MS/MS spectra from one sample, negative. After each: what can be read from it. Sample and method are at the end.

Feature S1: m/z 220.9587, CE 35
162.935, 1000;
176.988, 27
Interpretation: Tentatively 2,4-Dichlorophenoxyacetic acid, O=C(O)COc1ccc(Cl)cc1Cl (C8H6Cl2O3, [M-H]-). What was isolated is the M+2 isotope of that ion. Estimated probability 0.62. Observed at 44.9 min.

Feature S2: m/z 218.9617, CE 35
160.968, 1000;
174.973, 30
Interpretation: Best ion formula, uncertain: C8H5Cl2O3-. Some main peaks are unassigned, so the spectrum may be mixed. Observed at 44.9 min.

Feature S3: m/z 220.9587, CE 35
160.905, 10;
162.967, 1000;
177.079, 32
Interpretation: Best ion formula, uncertain: C8H5Cl2O3-. What was isolated is the M+2 isotope of that ion. Observed at 44.9 min.

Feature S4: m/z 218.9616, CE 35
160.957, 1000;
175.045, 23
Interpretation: [M-H]- of C8H6Cl2O3; a weak lead is 2,4-Dichlorophenoxyacetic acid, O=C(O)COc1ccc(Cl)cc1Cl or something close to it. Class: Benzene and substituted derivatives. Estimated probability 0.66. Observed at 44.9 min.
Candidates for C8H6Cl2O3 [M-H]-, with the chance of each: 0.32 2,4-Dichlorophenoxyacetic acid, O=C(O)COc1ccc(Cl)cc1Cl; 0.68 other
Peaks: 160.957: C6H3Cl2O- loss of C2H2O2

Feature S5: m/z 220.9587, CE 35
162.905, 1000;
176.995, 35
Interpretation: Best ion formula, uncertain: C8H5Cl2O3-. What was isolated is the M+2 isotope of that ion. Observed at 45.0 min.

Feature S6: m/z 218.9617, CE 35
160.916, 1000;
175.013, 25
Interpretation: Best ion formula, uncertain: C8H5Cl2O3-. A better scan would help confirm this. Some main peaks are unassigned, so the spectrum may be mixed. Observed at 45.0 min.

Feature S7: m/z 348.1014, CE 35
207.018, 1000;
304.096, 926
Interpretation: Best ion formula, uncertain: C16H18N3O4S-. A better scan would help confirm this. Some main peaks are unassigned, so the spectrum may be mixed. Observed at 45.0 min.

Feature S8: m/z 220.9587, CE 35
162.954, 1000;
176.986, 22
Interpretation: Composition C8H5Cl2O3-; not identified further. What was isolated is the M+2 isotope of that ion. Observed at 45.0 min.

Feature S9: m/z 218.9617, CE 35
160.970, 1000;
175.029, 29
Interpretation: Best ion formula, uncertain: C8H5Cl2O3-. Some main peaks are unassigned, so the spectrum may be mixed. Observed at 45.0 min.

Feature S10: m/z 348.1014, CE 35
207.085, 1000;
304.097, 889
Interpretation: [M-H]- of C16H19N3O4S; a weak lead is Ampicillin, CC1(C)SC2C(NC(=O)C(N)c3ccccc3)C(=O)N2C1C(=O)O or something close to it. A better scan would help confirm this. Estimated probability 0.56. Observed at 45.0 min.
Candidates for C16H19N3O4S [M-H]-, with the chance of each: 0.56 Ampicillin, CC1(C)SC2C(NC(=O)C(N)c3ccccc3)C(=O)N2C1C(=O)O; 0.06 CC1(C)SC2CN(NC(=O)Cc3ccccc3)C(=O)N2C1C(=O)O; 0.06 Penicillin T, CC1(C)SC2C(NC(=O)Cc3ccc(N)cc3)C(=O)N2C1C(=O)O; 0.04 cephradine, CC1=C(C(=O)O)N2C(=O)C(NC(=O)C(N)C3=CCC=CC3)C2SC1; 0.28 other
Peaks: 207.085: C12H15OS- loss of C4H3N3O3

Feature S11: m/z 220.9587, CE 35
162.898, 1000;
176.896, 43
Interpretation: Best ion formula, uncertain: C8H5Cl2O3-. What was isolated is the M+2 isotope of that ion. Observed at 45.0 min.

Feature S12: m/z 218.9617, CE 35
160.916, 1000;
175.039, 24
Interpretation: Best ion formula, uncertain: C8H5Cl2O3-. A better scan would help confirm this. Some main peaks are unassigned, so the spectrum may be mixed. Observed at 45.0 min.

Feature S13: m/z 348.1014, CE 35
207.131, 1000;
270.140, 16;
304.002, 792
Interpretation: Best ion formula, uncertain: C16H18N3O4S-. A better scan would help confirm this. Some main peaks are unassigned, so the spectrum may be mixed. Observed at 45.0 min.

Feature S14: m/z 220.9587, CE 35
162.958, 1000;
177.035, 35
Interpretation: Composition C8H5Cl2O3-; not identified further. What was isolated is the M+2 isotope of that ion. Observed at 45.0 min.

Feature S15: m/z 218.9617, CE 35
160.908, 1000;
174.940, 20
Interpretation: Best ion formula, uncertain: C8H5Cl2O3-. A better scan would help confirm this. Some main peaks are unassigned, so the spectrum may be mixed. Observed at 45.1 min.

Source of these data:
Listed for the study as a whole: Jatropha curcas, blank sample
Acquired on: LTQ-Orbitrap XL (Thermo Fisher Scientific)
Sample metadata: dev stage: stage 3; organism: Jatropha curcas; tissue: fruit
Study: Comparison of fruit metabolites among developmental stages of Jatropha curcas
